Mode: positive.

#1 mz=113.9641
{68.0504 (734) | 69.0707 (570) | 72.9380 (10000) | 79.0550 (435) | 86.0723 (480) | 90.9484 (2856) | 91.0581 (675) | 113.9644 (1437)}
Reads as iron adduct ion (FeC2H4NO+). RT 0.8 min.

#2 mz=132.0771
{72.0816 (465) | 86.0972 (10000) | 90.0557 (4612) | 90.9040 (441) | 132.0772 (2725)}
The ion is C4H10N3O2+. Much of the strong signal is not assigned to this ion. RT 0.7 min.

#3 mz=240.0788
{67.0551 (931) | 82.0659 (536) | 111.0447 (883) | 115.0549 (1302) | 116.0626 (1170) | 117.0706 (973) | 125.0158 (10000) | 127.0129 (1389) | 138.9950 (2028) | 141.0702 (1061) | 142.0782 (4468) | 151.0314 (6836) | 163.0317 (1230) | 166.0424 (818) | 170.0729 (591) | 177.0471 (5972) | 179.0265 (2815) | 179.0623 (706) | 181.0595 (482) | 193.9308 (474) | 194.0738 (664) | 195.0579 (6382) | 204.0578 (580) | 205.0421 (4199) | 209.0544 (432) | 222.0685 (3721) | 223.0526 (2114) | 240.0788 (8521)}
Fragments: 222.0685 C12H13ClNO+, 205.0421 C12H10ClO+, 195.0579 C11H12ClO+, 177.0471 C11H10Cl+, 151.0314 C9H8Cl+, 125.0158 C7H6Cl+. Tentatively Hydroxynorketamine, NC1(c2ccccc2Cl)CCCC(O)C1=O (C12H14ClNO2, [M+H]+). RT 0.9 min.
Chance of each structure for C12H14ClNO2 [M+H]+: Hydroxynorketamine, NC1(c2ccccc2Cl)CCCC(O)C1=O (0.69); 2-amino-2-(2-chlorophenyl)-5-hydroxycyclohexan-1-one, NC1(c2ccccc2Cl)CCC(O)CC1=O (0.08); other (0.23)

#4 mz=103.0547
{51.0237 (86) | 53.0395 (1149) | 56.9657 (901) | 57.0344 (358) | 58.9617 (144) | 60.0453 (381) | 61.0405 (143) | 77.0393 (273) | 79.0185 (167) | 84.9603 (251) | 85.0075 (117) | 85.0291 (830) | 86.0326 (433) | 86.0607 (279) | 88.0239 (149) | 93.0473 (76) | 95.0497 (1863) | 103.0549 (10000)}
The ion is C8H7+. A better scan would help confirm this. RT 0.6 min.

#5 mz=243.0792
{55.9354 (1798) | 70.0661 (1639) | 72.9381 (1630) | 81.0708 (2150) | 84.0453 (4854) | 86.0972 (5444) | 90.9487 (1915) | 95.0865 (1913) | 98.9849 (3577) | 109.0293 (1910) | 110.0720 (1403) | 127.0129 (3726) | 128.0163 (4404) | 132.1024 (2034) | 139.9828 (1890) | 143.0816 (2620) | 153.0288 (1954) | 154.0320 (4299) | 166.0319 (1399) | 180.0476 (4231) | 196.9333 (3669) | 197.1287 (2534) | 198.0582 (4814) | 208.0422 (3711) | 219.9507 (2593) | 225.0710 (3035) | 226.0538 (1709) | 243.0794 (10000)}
Reads as iron adduct ion (FeC9H19N2O2+). A better scan would help confirm this. RT 0.8 min.

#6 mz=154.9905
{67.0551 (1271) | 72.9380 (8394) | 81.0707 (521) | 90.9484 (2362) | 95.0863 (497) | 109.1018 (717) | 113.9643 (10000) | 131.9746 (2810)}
Likely inorganic or metal-containing ion. RT 0.8 min.

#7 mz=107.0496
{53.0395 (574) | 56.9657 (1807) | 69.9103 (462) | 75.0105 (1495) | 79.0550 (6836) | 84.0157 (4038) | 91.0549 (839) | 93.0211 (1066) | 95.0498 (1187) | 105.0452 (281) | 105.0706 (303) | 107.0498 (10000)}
Peaks explained: 79.0550 C6H7+, 53.0395 C4H5+. The ion is C7H7O+. RT 0.5 min.

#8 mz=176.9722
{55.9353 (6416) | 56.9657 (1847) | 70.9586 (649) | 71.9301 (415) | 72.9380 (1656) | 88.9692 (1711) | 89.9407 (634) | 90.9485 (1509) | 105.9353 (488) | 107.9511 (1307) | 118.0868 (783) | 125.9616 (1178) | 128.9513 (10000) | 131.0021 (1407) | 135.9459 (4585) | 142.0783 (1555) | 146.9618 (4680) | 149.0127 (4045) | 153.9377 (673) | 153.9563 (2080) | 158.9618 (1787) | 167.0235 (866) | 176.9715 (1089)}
Likely inorganic or metal-containing ion. RT 0.9 min.

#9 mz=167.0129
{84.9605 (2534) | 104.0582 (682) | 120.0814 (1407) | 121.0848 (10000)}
Likely inorganic or metal-containing ion. A better scan would help confirm this. RT 0.7 min.

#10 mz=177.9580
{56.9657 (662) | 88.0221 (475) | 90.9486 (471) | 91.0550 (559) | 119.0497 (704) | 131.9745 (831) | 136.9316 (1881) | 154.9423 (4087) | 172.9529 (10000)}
Likely inorganic or metal-containing ion. RT 0.7 min.

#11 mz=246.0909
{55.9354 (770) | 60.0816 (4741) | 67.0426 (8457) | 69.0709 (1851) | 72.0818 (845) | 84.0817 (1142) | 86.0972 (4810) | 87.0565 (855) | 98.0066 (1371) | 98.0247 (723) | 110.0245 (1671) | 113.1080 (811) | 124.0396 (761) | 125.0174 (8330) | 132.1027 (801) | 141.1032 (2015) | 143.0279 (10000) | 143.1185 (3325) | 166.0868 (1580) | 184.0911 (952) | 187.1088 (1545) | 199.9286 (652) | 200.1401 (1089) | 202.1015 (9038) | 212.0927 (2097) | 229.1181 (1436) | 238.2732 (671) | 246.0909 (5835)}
Fragment formulas: 202.1015 C8H16N3OS+, 143.1185 C7H15N2O+, 143.0279 C5H7N2OS+, 125.0174 C5H5N2S+, 86.0972 C5H12N+, 60.0816 C3H10N+. Tentatively C[N+](C)(C)C(Cc1cnc(SO)[nH]1)C(=O)O or a related isomer (C9H16N3O3S, [M]+). RT 0.7 min.
Chance of each structure: C[N+](C)(C)C(C(=O)[O-])C(O)c1c[nH]c(=S)[nH]1 as [M+H]+ (0.27); C[N+](C)(C)C(Cc1cnc(SO)[nH]1)C(=O)O as [M]+ (0.21); other (0.52)

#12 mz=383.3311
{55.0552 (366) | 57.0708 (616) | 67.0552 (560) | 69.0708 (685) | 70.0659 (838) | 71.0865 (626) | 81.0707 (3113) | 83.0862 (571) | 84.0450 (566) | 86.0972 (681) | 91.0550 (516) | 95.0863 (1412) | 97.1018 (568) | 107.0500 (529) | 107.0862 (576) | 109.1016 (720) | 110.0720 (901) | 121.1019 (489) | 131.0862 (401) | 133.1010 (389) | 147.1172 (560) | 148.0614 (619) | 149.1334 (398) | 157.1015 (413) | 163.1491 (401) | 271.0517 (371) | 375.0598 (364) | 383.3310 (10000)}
By mass alone: 110.0720 C5H8N3+, 95.0863 C7H11+, 81.0707 C6H9+. Commonly read as 110.0720 (histidine immonium), though other structures fit. RT 0.8 min.

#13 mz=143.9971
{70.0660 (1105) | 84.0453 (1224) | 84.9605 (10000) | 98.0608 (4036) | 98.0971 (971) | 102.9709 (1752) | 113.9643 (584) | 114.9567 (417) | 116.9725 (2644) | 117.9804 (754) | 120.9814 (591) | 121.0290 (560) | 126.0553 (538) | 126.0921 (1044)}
Reads as calcium adduct ion (CaC4H5N2Na+). A better scan would help confirm this. RT 0.9 min.

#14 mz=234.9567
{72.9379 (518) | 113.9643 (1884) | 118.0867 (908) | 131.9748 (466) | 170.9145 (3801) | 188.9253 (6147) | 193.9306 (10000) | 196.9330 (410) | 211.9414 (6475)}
Likely inorganic or metal-containing ion. RT 0.6 min.

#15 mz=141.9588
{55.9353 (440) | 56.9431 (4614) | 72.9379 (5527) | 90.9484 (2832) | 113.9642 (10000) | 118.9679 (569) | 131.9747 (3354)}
Likely inorganic or metal-containing ion. RT 0.5 min.

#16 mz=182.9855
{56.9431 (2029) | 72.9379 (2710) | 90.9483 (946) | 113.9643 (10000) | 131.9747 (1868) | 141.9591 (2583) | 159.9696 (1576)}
Likely inorganic or metal-containing ion. RT 0.8 min.

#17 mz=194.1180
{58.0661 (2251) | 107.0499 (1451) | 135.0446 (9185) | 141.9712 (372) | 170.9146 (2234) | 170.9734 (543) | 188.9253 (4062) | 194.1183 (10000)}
Tentatively (4-carboxyphenyl)methyl-trimethylazanium, C[N+](C)(C)Cc1ccc(C(=O)O)cc1 or a related isomer (C11H16NO2, [M]+). RT 0.8 min.
Chance of each structure for C11H16NO2 [M]+: (4-carboxyphenyl)methyl-trimethylazanium, C[N+](C)(C)Cc1ccc(C(=O)O)cc1 (0.45); (3-carboxyphenyl)methyl-trimethylazanium, C[N+](C)(C)Cc1cccc(C(=O)O)c1 (0.03); other (0.52)

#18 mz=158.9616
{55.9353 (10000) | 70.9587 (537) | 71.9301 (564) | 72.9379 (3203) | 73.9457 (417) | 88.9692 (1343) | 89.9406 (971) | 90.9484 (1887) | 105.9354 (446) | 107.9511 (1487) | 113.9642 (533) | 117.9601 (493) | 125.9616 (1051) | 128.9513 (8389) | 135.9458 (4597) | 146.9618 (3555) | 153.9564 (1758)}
Likely inorganic or metal-containing ion. RT 0.7 min.

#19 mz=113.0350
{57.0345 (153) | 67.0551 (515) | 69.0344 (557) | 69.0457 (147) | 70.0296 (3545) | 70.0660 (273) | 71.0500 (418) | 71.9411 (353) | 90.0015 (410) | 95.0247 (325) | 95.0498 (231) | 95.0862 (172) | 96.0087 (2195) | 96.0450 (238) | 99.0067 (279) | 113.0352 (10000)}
Likely Uracil, O=c1cc[nH]c(=O)[nH]1 (C4H4N2O2, [M+H]+). Class: Diazines. RT 0.9 min.
Chance of each structure for C4H4N2O2 [M+H]+: Uracil, O=c1cc[nH]c(=O)[nH]1 (0.77); other (0.23)

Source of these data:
Sample origin: Mus musculus
Instrument: Q Exactive Plus
Latitude and longitude as deposited: 35.19 N, 97.44 W
Method: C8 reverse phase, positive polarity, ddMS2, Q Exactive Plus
Health: influenza
Treatment: influenza A virus infection
Extract: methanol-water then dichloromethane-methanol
Material: lung tissue
Title: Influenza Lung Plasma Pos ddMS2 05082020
